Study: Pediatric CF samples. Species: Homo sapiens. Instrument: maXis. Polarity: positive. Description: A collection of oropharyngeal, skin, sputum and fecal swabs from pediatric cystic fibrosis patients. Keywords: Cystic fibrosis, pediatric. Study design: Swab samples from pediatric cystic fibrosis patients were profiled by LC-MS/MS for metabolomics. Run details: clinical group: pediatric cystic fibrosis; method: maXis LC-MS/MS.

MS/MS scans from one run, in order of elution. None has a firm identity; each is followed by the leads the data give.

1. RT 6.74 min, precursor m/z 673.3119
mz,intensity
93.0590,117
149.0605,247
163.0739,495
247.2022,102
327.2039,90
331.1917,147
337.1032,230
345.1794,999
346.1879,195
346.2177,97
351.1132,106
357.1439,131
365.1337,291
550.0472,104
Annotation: No annotation.

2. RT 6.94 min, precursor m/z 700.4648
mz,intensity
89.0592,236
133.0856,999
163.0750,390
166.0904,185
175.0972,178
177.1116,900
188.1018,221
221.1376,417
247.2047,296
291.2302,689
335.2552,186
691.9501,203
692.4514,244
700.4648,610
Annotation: Small ions: 133.0856 C6H13O3+, 89.0592 C4H9O2+.

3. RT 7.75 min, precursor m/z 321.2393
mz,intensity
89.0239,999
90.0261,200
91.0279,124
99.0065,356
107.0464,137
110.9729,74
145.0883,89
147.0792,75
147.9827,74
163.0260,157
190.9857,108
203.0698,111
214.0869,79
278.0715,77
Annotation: Best ion formula, uncertain: C18H34NaO3+. This ion alone may not settle the call.
Assigned peaks: 107.0464 C5H8NaO+; 89.0239 C3H5O3+
